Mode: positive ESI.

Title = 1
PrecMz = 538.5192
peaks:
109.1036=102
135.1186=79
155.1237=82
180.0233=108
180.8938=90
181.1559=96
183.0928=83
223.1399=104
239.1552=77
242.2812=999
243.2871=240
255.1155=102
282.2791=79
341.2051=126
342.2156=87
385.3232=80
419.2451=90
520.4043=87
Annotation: Tentative composition C34H68NO3+. Much of the strong signal is not assigned to this ion. tR 7.5 min.

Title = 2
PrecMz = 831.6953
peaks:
96.0131=60
125.0015=87
149.1343=59
184.0734=999 [C5H15NO4P+]
185.0788=108
279.2289=60 [C13H31N2O4+]
319.2350=60
341.2040=59
417.3018=56
421.3112=59
495.2577=74
535.2741=59
537.3925=140 [C28H58O7P+]
539.3168=57
572.2327=62
575.4935=64 [C32H68N2O4P+]
747.0154=56
829.6707=64
Annotation: Tentative composition C47H96N2O7P+. tR 7.5 min.

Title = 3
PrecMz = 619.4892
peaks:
209.1202=71
229.1152=60
260.1632=51
306.3435=53
319.2197=101
321.2389=999 [C18H34NaO3+]
322.2421=339
343.2461=60
351.9907=66
384.2275=54
393.9636=86
403.2781=60
415.9682=129
475.9894=77
477.9906=73
540.0087=186
541.0051=54
558.0253=79
Annotation: Tentative composition C36H68NaO6+. A better scan would help confirm this. tR 7.8 min.

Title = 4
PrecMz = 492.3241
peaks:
123.1188=126
140.0758=109
147.1166=188 [C11H15+]
193.1554=109 [C8H21N2O3+]
251.0460=205
251.0804=105 [C15H11N2O2+]
252.0546=126
307.1083=718 [C18H15N2O3+]
308.1151=220
351.9853=111
360.3397=125
363.1715=999 [C22H23N2O3+]
364.1733=384
407.3483=111
419.2373=235
420.2397=181
429.3218=105
475.3286=112
Annotation: Tentative composition C30H42N3O3+. A better scan would help confirm this. tR 8.2 min.

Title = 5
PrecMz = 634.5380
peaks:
123.1166=53 [C9H15+]
282.2861=80
304.2605=349
304.2961=95
305.2585=284
313.2973=54
320.9998=87
333.2477=55
339.2952=56
346.0623=55
350.2691=63 [C21H36NO3+]
351.2435=64
353.2665=999 [C21H37O4+]
354.2673=249
355.2693=66
379.2938=59
631.4398=76
632.4624=77
Annotation: Tentative composition C39H72NO5+. tR 8.5 min.

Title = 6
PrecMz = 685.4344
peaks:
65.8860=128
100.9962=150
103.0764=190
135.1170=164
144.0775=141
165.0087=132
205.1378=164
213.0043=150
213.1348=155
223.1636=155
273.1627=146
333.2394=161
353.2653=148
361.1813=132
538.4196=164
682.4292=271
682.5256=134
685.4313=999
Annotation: Tentative composition C42H63NaO4P+. This ion alone may not settle the call. tR 8.6 min.

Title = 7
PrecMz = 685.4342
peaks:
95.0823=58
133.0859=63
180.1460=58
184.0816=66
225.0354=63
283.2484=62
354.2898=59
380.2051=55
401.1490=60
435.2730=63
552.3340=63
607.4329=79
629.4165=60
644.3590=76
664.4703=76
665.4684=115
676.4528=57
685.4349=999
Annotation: The ion is C42H63NaO4P+. This ion alone may not settle the call. tR 8.9 min.

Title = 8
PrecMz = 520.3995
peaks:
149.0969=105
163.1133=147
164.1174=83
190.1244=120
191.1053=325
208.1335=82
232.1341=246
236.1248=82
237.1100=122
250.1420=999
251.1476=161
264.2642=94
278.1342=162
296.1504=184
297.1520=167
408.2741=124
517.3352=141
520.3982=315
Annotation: Low-mass fragments fit 149.0969 C10H13O+. No confident formula. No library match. tR 10.2 min.

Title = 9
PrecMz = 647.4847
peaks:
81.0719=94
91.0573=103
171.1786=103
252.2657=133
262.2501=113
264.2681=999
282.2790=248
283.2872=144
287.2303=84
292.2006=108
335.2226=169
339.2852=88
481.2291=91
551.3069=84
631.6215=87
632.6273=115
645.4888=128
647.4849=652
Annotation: No confident formula. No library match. tR 10.2 min.

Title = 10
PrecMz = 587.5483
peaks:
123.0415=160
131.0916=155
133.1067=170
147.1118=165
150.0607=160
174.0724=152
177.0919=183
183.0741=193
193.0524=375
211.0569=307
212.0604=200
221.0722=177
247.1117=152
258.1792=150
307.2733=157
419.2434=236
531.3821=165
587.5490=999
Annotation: Tentative composition C36H72N2NaO2+. This ion alone may not settle the call. tR 10.3 min.

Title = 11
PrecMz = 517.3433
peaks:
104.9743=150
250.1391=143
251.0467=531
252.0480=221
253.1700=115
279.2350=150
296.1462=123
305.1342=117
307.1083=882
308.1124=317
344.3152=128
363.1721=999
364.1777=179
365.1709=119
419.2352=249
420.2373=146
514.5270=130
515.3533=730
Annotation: The ion is C31H50O4P+. A better scan would help confirm this. tR 10.3 min.

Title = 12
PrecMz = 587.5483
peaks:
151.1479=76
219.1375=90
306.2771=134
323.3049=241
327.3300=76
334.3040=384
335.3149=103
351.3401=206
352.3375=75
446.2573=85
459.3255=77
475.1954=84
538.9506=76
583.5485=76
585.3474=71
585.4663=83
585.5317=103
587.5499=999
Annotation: The ion is C36H72N2NaO2+. This ion alone may not settle the call. tR 10.6 min.

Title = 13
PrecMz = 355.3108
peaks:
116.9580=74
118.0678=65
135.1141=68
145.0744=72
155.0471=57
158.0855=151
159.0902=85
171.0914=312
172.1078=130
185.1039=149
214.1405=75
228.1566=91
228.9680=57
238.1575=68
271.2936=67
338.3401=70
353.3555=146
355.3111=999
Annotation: Tentative composition C24H39N2+. tR 10.7 min.

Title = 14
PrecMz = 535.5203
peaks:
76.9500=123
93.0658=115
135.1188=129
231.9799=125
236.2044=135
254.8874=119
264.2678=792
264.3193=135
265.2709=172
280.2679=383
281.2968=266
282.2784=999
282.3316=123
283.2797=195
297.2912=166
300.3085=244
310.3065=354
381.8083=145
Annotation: Tentative composition C34H67N2O2+. Much of the strong signal is not assigned to this ion. tR 11.2 min.

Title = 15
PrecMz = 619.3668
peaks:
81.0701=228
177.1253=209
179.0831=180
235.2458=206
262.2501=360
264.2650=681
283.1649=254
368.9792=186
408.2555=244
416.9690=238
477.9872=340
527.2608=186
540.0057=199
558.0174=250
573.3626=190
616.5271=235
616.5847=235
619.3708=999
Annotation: Mass differences fit CH2O2 to 573.3626. Low-mass fragments fit 81.0701 C6H9+. No confident formula. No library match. tR 11.3 min.

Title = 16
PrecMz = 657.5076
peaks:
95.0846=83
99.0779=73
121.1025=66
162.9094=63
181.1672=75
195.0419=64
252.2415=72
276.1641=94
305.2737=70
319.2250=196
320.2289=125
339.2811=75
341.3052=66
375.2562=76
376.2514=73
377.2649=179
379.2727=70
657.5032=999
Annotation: Tentative composition C39H70NaO6+. A better scan would help confirm this. tR 11.9 min.

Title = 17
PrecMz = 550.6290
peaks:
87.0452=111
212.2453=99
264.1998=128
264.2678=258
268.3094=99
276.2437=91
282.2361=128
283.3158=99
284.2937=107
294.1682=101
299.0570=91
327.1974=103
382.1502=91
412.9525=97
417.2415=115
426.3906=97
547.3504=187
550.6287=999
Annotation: Tentative composition C38H80N+. tR 11.9 min.

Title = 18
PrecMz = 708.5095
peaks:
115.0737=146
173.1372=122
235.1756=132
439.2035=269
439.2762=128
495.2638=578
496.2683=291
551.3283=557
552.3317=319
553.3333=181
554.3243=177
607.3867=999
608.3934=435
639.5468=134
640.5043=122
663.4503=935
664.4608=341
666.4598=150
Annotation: Mass differences fit C3H6 to 666.4598, C2H7N to 663.4503. No confident formula. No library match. tR 12.9 min.

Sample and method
Species named by the depositors: Homo sapiens
Instrument: maXis
Preparation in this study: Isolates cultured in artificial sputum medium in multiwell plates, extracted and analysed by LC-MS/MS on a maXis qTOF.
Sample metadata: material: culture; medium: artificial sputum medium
Project: CF Strains ASM Media
Repository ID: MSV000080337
